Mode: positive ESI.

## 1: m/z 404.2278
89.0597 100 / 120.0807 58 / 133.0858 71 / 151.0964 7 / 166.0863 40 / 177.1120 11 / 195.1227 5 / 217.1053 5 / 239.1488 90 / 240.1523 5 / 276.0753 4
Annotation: Ranked ion formulas (unconfirmed): C19H34NO8+, score 0.69. Top candidate: [M+NH4]+ of C19H30O8. If C19H34NO8+: fragments: 239.1488 C10H23O6+, 195.1227 C8H19O5+, 177.1120 C8H17O4+, 166.0863 C9H12NO2+, 151.0964 C6H15O4+, 89.0597 C4H9O2+. Observed at 0.6 min.

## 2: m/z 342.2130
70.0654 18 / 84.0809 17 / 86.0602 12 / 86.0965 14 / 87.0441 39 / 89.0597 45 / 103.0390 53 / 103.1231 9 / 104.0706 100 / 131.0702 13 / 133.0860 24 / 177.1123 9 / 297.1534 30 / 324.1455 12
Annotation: Tentative composition C14H32NO8+. A better scan would help confirm this. Observed at 0.6 min.
Peaks: 87.0441: C4H7O2+; 89.0597: C4H9O2+; 103.0390: C4H7O3+; 131.0702: C6H11O3+; 177.1123: C8H17O4+; 297.1534: C12H25O8+ loss of C2H7N

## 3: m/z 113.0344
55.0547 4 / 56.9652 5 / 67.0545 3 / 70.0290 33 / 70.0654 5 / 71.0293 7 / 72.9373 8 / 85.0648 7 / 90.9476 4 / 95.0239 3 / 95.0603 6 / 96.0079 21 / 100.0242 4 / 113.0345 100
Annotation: Likely Uracil, O=c1cc[nH]c(=O)[nH]1 (C4H4N2O2, [M+H]+). Observed at 0.6 min.

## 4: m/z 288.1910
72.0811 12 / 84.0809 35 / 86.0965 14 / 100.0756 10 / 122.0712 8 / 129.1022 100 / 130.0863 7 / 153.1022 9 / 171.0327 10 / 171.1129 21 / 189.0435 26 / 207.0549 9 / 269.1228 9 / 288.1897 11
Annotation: Tentative composition C13H26N3O4+. Observed at 0.6 min.
Possible structures for C13H25N3O4 [M+H]+ (probability): CCCC(NC(C)=O)C(=O)NC(CCCCN)C(=O)O (in silico): 0.05; Gly-Val-Ile, CCC(C)C(NC(=O)C(NC(=O)CN)C(C)C)C(=O)O: 0.05; not listed: 0.90
Peaks: 72.0811: C4H10N+; 84.0809: C5H10N+; 86.0965: C5H12N+; 100.0756: C5H10NO+; 122.0712: C6H8N3+; 129.1022: C6H13N2O+; 130.0863: C6H12NO2+; 153.1022: C8H13N2O+; 171.1129: C8H15N2O2+; 288.1897: precursor

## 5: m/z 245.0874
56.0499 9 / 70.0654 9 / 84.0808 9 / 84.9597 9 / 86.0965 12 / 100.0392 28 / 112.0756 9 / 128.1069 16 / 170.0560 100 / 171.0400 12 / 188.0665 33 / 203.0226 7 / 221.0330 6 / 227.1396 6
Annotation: C8H13N4O5+; most likely C8H12N4O5 as [M+H]+. No structure assigned. Observed at 0.6 min.
Peaks: 56.0499: C3H6N+; 70.0654: C4H8N+; 84.0808: C5H10N+; 86.0965: C5H12N+; 100.0392: C4H6NO2+; 112.0756: C6H10NO+; 170.0560: C6H8N3O3+ loss of C2H5NO2; 171.0400: C6H7N2O4+ loss of C2H6N2O; 188.0665: C6H10N3O4+ loss of C2H3NO

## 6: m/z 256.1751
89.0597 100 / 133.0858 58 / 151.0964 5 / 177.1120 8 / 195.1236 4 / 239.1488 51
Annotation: Likely pentaethylene glycol, OCCOCCOCCOCCOCCO or a close isomer (C10H22O6, [M+NH4]+). Observed at 0.6 min.
Possible structures for C10H22O6 [M+NH4]+ (probability): pentaethylene glycol, OCCOCCOCCOCCOCCO: 0.46; not listed: 0.54
Peaks: 89.0597: C4H9O2+; 151.0964: C6H15O4+; 177.1120: C8H17O4+ loss of C2H9NO2; 239.1488: C10H23O6+ loss of NH3

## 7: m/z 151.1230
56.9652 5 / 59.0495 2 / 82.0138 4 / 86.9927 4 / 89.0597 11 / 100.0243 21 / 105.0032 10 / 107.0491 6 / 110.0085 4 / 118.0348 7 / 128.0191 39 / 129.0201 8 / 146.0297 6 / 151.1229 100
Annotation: Tentative composition C9H15N2+. A better scan would help confirm this. Observed at 0.6 min.

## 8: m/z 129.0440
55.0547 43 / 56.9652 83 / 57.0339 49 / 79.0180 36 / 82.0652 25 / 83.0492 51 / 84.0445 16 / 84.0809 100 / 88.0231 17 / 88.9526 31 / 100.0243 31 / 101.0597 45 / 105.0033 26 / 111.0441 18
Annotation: Low-mass fragments fit 84.0445 C4H6NO+, 83.0492 C5H7O+, 57.0339 C3H5O+, 55.0547 C4H7+. Observed at 0.6 min.

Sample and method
Organism or sample type: Homo sapiens
Mass spectrometer: Q Exactive
Study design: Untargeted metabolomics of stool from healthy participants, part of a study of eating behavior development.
Material: stool
Extract: ethanol-water (9:1)
Clinical group: healthy
Method: C18 RP-UHPLC, Q Exactive, positive mode
Project: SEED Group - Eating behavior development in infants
